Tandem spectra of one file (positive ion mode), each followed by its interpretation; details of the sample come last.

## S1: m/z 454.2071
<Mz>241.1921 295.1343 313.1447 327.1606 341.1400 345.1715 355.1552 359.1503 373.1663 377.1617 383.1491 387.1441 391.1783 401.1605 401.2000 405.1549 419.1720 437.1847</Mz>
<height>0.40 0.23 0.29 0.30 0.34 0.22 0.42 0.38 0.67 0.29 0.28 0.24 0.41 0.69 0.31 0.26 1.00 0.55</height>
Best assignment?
Composition C22H32NO9+; not identified further. tR 5.8 min.

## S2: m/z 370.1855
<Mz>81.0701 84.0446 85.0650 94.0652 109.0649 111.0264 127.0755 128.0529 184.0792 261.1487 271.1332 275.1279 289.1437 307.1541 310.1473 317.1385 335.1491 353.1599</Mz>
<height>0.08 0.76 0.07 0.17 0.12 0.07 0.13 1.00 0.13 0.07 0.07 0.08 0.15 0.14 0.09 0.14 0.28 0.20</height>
<ion>"C6H9+" "" "C5H9O+" "" "C7H9O+" "" "C7H11O2+" "" "" "C16H21O3+" "C17H19O3+" "C16H19O4+" "C17H21O4+" "C17H23O5+" "" "C18H21O5+" "C18H23O6+" "C18H25O7+"</ion>
Which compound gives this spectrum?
Composition C18H28NO7+; not identified further. tR 5.9 min.

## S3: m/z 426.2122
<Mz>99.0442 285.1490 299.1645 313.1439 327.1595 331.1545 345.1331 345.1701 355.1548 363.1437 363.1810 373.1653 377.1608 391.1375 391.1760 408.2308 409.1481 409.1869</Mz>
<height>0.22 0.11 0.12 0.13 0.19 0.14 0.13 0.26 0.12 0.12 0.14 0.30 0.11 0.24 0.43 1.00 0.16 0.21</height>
<ion>"C5H7O2+" "C18H21O3+" "C19H23O3+" "C19H21O4+" "C20H23O4+" "C19H23O5+" "C19H21O6+" "C20H25O5+" "C21H23O5+" "C19H23O7+" "C20H27O6+" "C21H25O6+" "C20H25O7+" "" "C21H27O7+" "" "" "C21H29O8+"</ion>
What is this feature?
Likely formula C21H28O8 ([M+NH4]+, ion C21H32NO8+). tR 5.9 min.

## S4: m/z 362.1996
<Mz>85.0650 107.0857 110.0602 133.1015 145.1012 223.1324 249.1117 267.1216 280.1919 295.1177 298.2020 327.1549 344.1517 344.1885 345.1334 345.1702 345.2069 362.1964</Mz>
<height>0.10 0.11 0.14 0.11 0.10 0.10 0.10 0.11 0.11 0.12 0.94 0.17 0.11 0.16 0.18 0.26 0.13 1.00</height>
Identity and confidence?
Formula candidates: C17H32NO5S+, score 0.71. If right, neutral C17H31NO5S, [M+H]+. Assuming C17H32NO5S+: fragments: 344.1885 C17H30NO4S+, 298.2020 C16H28NO4+, 280.1919 C16H26NO3+, 223.1324 C13H19O3+, 110.0602 C6H8NO+, 107.0857 C8H11+, 85.0650 C5H9O+. Losses from the precursor: H2O to 344.1885. tR 6.1 min.

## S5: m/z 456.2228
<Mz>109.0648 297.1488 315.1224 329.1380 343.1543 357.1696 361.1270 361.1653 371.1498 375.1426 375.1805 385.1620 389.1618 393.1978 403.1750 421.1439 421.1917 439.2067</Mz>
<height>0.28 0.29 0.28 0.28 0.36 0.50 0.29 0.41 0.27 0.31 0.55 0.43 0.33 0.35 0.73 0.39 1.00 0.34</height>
<ion>"C7H9O+" "C19H21O3+" "" "C19H21O5+" "C20H23O5+" "C21H25O5+" "" "C20H25O6+" "C21H23O6+" "" "C21H27O6+" "" "" "" "C22H27O7+" "" "" ""</ion>
What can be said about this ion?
Likely formula C22H30O9 ([M+NH4]+, ion C22H34NO9+). tR 6.2 min.

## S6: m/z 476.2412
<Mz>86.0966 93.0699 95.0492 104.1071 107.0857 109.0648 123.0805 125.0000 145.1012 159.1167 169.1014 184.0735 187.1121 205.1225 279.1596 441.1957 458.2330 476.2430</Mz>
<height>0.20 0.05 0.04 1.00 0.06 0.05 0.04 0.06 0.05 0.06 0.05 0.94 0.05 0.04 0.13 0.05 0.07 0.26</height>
<ion>"C5H12N+" "C7H9+" "C6H7O+" "C5H14NO+" "C8H11+" "C7H9O+" "C8H11O+" "C2H6O4P+" "" "C12H15+" "C13H13+" "C5H15NO4P+" "C13H15O+" "C13H17O2+" "C16H23O4+" "" "" "precursor"</ion>
Identity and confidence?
Tentatively the lipid LPC 14:4;O (C22H38NO8P, [M+H]+). tR 6.2 min.

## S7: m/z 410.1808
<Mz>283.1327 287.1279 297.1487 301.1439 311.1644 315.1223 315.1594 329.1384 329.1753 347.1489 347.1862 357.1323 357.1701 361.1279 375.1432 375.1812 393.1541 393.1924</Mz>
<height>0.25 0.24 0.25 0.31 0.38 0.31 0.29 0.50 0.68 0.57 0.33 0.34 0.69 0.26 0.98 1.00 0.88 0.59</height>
<ion>"C18H19O3+" "C17H19O4+" "C19H21O3+" "C18H21O4+" "" "C18H19O5+" "C19H23O4+" "C19H21O5+" "" "C19H23O6+" "" "" "" "C19H21O7+" "C20H23O7+" "" "C20H25O8+" ""</ion>
What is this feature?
Likely formula C20H24O8 ([M+NH4]+, ion C20H28NO8+). tR 6.2 min.

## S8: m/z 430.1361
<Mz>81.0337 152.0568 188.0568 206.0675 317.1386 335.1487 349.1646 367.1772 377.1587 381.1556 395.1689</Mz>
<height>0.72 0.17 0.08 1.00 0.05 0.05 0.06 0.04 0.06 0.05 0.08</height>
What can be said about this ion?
Formula candidates: C19H28NO6S2+, score 0.08. Small ions: 81.0337 C5H5O+. tR 6.4 min.

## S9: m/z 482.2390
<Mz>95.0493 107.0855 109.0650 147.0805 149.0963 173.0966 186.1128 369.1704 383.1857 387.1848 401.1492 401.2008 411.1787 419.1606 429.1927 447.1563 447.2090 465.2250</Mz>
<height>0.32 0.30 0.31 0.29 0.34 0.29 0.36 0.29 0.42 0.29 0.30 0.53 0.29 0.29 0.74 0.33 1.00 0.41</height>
<ion>"C6H7O+" "C8H11+" "C7H9O+" "C10H11O+" "C10H13O+" "C12H13O+" "C9H16NO3+" "C22H25O5+" "C23H27O5+" "" "" "" "" "" "" "" "" ""</ion>
Best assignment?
Composition C24H36NO9+; not identified further. tR 6.4 min.

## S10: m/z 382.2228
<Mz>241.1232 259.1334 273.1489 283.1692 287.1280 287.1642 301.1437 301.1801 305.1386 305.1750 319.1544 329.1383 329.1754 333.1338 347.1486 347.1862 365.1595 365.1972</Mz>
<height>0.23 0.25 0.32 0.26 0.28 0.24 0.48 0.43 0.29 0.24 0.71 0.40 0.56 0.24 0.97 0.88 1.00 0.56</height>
<ion>"" "" "C17H21O3+" "C19H23O2+" "C17H19O4+" "C18H23O3+" "C18H21O4+" "C19H25O3+" "C17H21O5+" "C18H25O4+" "C18H23O5+" "" "C20H25O4+" "" "" "C20H27O5+" "" "C20H29O6+"</ion>
Identity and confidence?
Likely formula C20H28O6 ([M+NH4]+, ion C20H32NO6+). tR 6.7 min.

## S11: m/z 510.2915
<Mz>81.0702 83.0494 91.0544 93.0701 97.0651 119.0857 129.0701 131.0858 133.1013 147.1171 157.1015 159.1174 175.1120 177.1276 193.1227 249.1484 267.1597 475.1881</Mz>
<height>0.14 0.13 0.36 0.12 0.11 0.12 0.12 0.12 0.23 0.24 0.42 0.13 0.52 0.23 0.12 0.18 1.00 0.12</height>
<ion>"C6H9+" "C5H7O+" "C7H7+" "C7H9+" "C6H9O+" "C9H11+" "C10H9+" "C10H11+" "" "C11H15+" "C12H13+" "C12H15+" "C12H15O+" "C12H17O+" "C12H17O2+" "C15H21O3+" "C15H23O4+" ""</ion>
Best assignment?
Tentative composition C23H44NO11+. tR 6.7 min.

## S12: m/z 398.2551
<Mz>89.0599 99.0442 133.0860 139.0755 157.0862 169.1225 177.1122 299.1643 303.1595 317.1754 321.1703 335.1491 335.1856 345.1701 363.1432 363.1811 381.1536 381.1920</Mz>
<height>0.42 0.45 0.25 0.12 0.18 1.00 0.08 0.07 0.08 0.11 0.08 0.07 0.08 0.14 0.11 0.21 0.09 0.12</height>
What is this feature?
Formula candidates: C21H36NO6+, score 0.09. Small ions: 169.1225 C10H17O2+, 157.0862 C8H13O3+, 139.0755 C8H11O2+, 99.0442 C5H7O2+, 89.0599 C4H9O2+. tR 6.8 min.

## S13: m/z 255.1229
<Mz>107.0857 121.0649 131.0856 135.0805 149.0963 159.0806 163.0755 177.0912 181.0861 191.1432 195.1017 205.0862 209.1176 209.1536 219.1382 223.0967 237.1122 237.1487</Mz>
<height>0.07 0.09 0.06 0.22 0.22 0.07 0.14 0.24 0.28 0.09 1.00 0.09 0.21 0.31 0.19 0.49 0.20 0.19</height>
<ion>"C8H11+" "C8H9O+" "C10H11+" "C9H11O+" "C10H13O+" "C11H11O+" "C10H11O2+" "C11H13O2+" "C10H13O3+" "" "C11H15O3+" "C12H13O3+" "C12H17O3+" "" "" "C12H15O4+" "C13H17O4+" ""</ion>
Best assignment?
Likely formula C13H18O5 ([M+H]+, ion C13H19O5+). tR 6.8 min.

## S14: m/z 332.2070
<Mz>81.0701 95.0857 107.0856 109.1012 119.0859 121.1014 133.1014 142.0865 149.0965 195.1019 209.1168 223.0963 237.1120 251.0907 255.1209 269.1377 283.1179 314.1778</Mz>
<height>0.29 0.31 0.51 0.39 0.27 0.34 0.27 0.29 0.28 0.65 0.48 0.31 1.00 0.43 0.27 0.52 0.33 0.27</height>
<ion>"C6H9+" "C7H11+" "C8H11+" "C8H13+" "C9H11+" "" "" "" "C10H13O+" "" "" "" "C13H17O4+" "" "" "C14H21O5+" "" ""</ion>
What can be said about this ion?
Tentative composition C16H30NO6+. tR 6.9 min.

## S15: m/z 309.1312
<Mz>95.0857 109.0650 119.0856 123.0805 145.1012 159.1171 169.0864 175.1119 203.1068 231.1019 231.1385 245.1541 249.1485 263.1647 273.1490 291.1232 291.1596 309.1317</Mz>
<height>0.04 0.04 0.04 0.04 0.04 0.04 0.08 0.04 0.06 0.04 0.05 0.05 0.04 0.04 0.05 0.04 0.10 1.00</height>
<ion>"C7H11+" "C7H9O+" "C9H11+" "C8H11O+" "" "C12H15+" "C9H13O3+" "C12H15O+" "C13H15O2+" "C14H15O3+" "" "" "" "" "" "" "" "precursor"</ion>
Which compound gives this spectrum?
Composition C14H22NaO6+; not identified further. Another ion of the same compound would help confirm this. tR 6.9 min.

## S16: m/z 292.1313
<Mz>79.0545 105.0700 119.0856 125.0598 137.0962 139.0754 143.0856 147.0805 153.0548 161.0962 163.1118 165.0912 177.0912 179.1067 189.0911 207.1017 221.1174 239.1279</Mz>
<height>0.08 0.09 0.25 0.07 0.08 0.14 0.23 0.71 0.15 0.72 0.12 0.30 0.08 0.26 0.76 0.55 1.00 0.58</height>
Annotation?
Formula candidates: C12H23NO5P+, score 0.58. If right, neutral C12H22NO5P, [M+H]+. Assuming C12H23NO5P+: peaks explained: 189.0911 C12H13O2+, 179.1067 C11H15O2+, 177.0912 C11H13O2+, 165.0912 C10H13O2+, 163.1118 C11H15O+, 161.0962 C11H13O+, 147.0805 C10H11O+, 143.0856 C11H11+, 139.0754 C8H11O2+, 137.0962 C9H13O+, 125.0598 C7H9O2+, 119.0856 C9H11+, 105.0700 C8H9+, 79.0545 C6H7+. tR 7.0 min.

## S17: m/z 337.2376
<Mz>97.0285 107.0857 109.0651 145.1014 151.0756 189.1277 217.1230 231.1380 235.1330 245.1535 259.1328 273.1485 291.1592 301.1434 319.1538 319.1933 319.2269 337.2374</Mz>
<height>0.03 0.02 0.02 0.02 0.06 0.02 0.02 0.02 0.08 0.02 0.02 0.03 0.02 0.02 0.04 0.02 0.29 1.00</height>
<ion>"C5H5O2+" "C8H11+" "C7H9O+" "" "C9H11O2+" "C13H17O+" "" "" "C14H19O3+" "" "" "" "" "" "" "" "C20H31O3+" "precursor"</ion>
What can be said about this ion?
Tentatively PGB1, CCCCCC(O)C=CC1=C(CCCCCCC(=O)O)C(=O)CC1 or a related isomer (C20H32O4, [M+H]+). tR 7.0 min.
Possible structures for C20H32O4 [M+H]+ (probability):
  0.13 PGB1, CCCCCC(O)C=CC1=C(CCCCCCC(=O)O)C(=O)CC1
  0.87 none of these

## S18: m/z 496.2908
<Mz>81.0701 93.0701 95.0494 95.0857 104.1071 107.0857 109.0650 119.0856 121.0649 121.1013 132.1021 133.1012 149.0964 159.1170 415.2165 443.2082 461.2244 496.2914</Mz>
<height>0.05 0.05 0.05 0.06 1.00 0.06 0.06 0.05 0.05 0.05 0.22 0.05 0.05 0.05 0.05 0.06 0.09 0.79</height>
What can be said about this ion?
Formula candidates: C26H42NO8+, score 0.51. Assuming C26H42NO8+: assigned ions: 159.1170 C12H15+, 149.0964 C10H13O+, 121.0649 C8H9O+, 119.0856 C9H11+, 109.0650 C7H9O+, 107.0857 C8H11+, 95.0857 C7H11+, 95.0494 C6H7O+, 93.0701 C7H9+, 81.0701 C6H9+. tR 7.1 min.

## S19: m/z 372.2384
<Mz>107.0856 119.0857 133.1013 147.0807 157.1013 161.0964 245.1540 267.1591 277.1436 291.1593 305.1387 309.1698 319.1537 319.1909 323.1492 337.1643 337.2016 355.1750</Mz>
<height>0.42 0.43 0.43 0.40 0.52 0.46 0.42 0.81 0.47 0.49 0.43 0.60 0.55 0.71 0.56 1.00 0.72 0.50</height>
<ion>"C8H11+" "C9H11+" "" "C10H11O+" "C12H13+" "C11H13O+" "C16H21O2+" "C15H23O4+" "C16H21O4+" "C17H23O4+" "" "C17H25O5+" "" "C19H27O4+" "" "" "C19H29O5+" ""</ion>
Which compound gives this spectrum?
Likely formula C19H30O6 ([M+NH4]+, ion C19H34NO6+). tR 7.1 min.

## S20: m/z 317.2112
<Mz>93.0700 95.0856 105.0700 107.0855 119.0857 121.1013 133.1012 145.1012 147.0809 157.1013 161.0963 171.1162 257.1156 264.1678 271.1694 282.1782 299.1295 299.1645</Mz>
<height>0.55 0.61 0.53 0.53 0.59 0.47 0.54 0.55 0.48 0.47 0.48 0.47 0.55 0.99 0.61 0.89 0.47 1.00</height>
<ion>"C7H9+" "C7H11+" "C8H9+" "C8H11+" "C9H11+" "" "" "" "C10H11O+" "C12H13+" "C11H13O+" "C13H15+" "" "" "C18H23O2+" "" "" ""</ion>
Annotation?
Likely formula C20H28O3 ([M+H]+, ion C20H29O3+). tR 7.2 min.
Possible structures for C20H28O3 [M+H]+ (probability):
  0.12 Gestronol, CC(=O)C1(O)CCC2C3CCC4=CC(=O)CCC4C3CCC21C
  0.03 CCC=CCC=CC=CC=CC1OC(=O)CCCC=CCC1O
  0.85 none of these

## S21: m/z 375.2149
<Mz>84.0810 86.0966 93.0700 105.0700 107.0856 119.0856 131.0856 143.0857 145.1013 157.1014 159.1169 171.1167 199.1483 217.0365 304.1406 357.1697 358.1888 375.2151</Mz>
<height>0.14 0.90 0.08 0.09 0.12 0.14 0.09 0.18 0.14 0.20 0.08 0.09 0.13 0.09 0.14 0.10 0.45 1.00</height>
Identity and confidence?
Losses from the precursor: NH3 to 358.1888. Small ions: 171.1167 C13H15+, 159.1169 C12H15+, 157.1014 C12H13+, 143.0857 C11H11+, 131.0856 C10H11+, 119.0856 C9H11+, 107.0856 C8H11+, 105.0700 C8H9+, 93.0700 C7H9+, 86.0966 C5H12N+, 84.0810 C5H10N+. tR 7.2 min.

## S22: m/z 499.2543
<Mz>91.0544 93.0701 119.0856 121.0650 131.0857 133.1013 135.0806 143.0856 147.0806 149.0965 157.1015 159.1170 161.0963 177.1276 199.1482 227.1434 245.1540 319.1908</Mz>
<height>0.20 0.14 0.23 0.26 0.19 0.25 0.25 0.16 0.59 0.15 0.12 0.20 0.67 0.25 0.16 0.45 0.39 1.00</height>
<ion>"C7H7+" "C7H9+" "C9H11+" "C8H9O+" "C10H11+" "" "C9H11O+" "C11H11+" "C10H11O+" "C10H13O+" "C12H13+" "C12H15+" "C11H13O+" "C12H17O+" "C15H19+" "C16H19O+" "C16H21O2+" "C19H27O4+"</ion>
Best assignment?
Likely formula C25H38O10 ([M+H]+, ion C25H39O10+). tR 7.3 min.

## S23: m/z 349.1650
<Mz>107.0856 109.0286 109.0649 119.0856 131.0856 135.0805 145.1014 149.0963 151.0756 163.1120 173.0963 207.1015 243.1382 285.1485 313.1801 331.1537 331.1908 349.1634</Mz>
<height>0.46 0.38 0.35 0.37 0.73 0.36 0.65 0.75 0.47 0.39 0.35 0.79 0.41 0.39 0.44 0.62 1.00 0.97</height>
<ion>"C8H11+" "C6H5O2+" "C7H9O+" "C9H11+" "C10H11+" "C9H11O+" "" "C10H13O+" "C9H11O2+" "C11H15O+" "C12H13O+" "C12H15O3+" "C16H19O2+" "C18H21O3+" "" "C19H23O5+" "" "precursor"</ion>
What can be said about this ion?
Composition C19H25O6+; not identified further. tR 7.3 min.

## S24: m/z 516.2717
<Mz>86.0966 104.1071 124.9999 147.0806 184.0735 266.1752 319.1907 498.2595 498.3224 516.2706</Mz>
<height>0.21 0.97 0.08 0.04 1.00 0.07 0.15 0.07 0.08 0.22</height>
<ion>"C5H12N+" "C5H14NO+" "C2H6O4P+" "C10H11O+" "C5H15NO4P+" "C15H24NO3+" "C19H27O4+" "" "" "precursor"</ion>
Annotation?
Tentatively the lipid LPC 17:5;O (C25H42NO8P, [M+H]+). tR 7.3 min.

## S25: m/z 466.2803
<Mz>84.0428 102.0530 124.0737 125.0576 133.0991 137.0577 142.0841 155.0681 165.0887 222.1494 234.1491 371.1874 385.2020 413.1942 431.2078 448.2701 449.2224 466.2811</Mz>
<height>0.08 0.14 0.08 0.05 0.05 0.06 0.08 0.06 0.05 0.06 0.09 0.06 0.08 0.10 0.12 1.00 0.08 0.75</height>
<ion>"" "" "" "" "" "" "" "" "" "C13H20NO2+" "C14H20NO2+" "" "C23H29O5+" "" "" "C25H38NO6+" "" "precursor"</ion>
What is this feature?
Composition C25H40NO7+; not identified further. A better scan would help confirm this. tR 7.4 min.

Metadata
Source given for the study: Ocean Environmental Samples
Mass spectrometer: Q Exactive
Study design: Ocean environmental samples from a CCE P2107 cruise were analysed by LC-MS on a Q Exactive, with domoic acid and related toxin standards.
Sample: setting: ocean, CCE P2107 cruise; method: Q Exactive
Study: 220420 CCEP2107JA EnvMetabOrbi
